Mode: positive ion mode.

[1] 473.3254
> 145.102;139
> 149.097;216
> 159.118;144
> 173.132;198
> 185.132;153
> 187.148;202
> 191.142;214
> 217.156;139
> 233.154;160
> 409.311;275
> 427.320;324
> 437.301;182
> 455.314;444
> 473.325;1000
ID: C29H45O5+; most likely C29H44O5 as [M+H]+. No structure assigned. Estimated probability 0.83. Retention 6.0 min.
Assigned peaks: m/z 473.325 precursor; m/z 455.314 C29H43O4+; m/z 427.320 C28H43O3+; m/z 409.311 C28H41O2+; m/z 233.154 C15H21O2+; m/z 187.148 C14H19+; m/z 185.132 C14H17+; m/z 173.132 C13H17+; m/z 145.102 C11H13+

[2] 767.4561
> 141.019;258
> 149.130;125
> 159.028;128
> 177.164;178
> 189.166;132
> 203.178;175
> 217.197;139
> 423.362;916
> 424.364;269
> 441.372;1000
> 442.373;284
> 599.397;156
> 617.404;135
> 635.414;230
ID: [M+H]+ of C41H66O13; a weak lead is Soyasaponin IV, CC1(C)CC(O)C2(C)CCC3(C)C(=CCC4C5(C)CCC(OC6OC(C(=O)O)C(O)C(O)C6OC6OCC(O)C(O)C6O)C(C)(CO)C5CCC43C)C2C1 or something close to it. Estimated probability 0.56. Retention 6.0 min.
Ranked candidates for C41H66O13 [M+H]+: Soyasaponin IV, CC1(C)CC(O)C2(C)CCC3(C)C(=CCC4C5(C)CCC(OC6OC(C(=O)O)C(O)C(O)C6OC6OCC(O)C(O)C6O)C(C)(CO)C5CCC43C)C2C1 16%; none of these 84%
Assigned peaks: m/z 635.414 C36H59O9+; m/z 617.404 C36H57O8+; m/z 599.397 C29H59O12+; m/z 441.372 C30H49O2+; m/z 423.362 C30H47O+; m/z 203.178 C15H23+; m/z 177.164 C13H21+; m/z 159.028 C6H7O5+

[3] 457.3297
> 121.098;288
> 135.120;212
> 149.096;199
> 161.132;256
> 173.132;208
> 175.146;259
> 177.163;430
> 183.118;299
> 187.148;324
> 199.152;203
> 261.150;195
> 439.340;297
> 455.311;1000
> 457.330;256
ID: Tentative composition C29H45O4+. This scan alone may not settle the call. Retention 6.0 min.

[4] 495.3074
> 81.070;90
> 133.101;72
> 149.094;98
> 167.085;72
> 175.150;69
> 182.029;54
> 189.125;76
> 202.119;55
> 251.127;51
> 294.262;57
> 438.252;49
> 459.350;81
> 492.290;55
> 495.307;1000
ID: The ion is C29H44NaO5+. This ion alone may not settle the call. Retention 6.0 min.

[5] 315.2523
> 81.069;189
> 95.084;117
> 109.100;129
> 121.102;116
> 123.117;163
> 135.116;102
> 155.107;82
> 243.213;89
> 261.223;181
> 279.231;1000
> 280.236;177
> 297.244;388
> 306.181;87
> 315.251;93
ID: Tentative composition C18H35O4+. This scan alone may not settle the call. Estimated probability 0.87. Retention 6.0 min.
Assigned peaks: m/z 315.251 precursor; m/z 279.231 C18H31O2+; m/z 155.107 C9H15O2+; m/z 135.116 C10H15+; m/z 123.117 C9H15+; m/z 121.102 C9H13+; m/z 109.100 C8H13+; m/z 81.069 C6H9+

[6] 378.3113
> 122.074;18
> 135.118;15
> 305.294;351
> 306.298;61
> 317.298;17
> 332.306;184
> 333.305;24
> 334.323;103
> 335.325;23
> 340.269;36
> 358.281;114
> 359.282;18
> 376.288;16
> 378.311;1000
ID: Tentative composition C22H40N3O2+. This scan alone may not settle the call. Estimated probability 0.79. Retention 6.1 min.
Assigned peaks: m/z 378.311 precursor; m/z 332.306 C21H38N3+; m/z 305.294 C20H37N2+; m/z 135.118 C10H15+

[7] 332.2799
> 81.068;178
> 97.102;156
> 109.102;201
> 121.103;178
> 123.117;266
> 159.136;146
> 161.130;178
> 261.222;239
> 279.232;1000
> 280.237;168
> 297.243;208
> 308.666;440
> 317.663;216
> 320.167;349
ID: Tentative composition C18H38NO4+. Much of the strong signal is not assigned to this ion. Retention 6.1 min.

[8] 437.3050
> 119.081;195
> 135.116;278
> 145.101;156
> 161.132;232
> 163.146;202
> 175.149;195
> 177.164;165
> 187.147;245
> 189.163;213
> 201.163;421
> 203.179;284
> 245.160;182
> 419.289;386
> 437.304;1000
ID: The ion is C29H41O3+. Retention 6.2 min.

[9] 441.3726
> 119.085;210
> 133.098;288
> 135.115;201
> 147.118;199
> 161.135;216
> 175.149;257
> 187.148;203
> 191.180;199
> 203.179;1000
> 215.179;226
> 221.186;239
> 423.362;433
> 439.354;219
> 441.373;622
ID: The ion is C30H49O2+. Retention 6.2 min.

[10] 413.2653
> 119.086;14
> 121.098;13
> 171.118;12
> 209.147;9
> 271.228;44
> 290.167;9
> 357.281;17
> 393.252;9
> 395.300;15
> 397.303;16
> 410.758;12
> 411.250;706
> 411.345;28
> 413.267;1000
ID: Tentative composition C24H38NaO4+. This scan alone may not settle the call. Retention 6.3 min.

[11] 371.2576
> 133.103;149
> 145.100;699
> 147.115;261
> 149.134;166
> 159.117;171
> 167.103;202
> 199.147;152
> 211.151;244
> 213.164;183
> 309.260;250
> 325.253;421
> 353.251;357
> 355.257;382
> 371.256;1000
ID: Low-mass fragments fit 159.117 C12H15+, 145.100 C11H13+. Retention 6.3 min.

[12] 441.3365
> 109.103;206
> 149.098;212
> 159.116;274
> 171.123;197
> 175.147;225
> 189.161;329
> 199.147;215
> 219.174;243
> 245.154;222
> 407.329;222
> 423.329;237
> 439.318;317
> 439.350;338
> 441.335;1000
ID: The ion is C29H45O3+. Retention 6.3 min.

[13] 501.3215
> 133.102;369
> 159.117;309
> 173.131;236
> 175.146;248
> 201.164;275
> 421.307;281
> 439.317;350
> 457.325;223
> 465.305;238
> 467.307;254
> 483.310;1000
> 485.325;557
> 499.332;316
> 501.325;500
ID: Precursor loses H2O to 483.310. Low-mass fragments fit 159.117 C12H15+. Retention 6.3 min.

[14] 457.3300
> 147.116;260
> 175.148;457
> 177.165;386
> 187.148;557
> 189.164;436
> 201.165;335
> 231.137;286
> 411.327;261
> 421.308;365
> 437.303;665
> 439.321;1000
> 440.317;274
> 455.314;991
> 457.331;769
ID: The ion is C29H45O4+. Retention 6.4 min.

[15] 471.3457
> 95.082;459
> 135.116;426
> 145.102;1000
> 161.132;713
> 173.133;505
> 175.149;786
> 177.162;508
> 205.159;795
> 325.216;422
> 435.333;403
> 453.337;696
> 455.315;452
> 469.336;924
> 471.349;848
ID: The ion is C30H47O4+. This scan alone may not settle the call. Retention 6.4 min.

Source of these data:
Organism or sample type: Mus musculus
Acquired on: maXis
Preparation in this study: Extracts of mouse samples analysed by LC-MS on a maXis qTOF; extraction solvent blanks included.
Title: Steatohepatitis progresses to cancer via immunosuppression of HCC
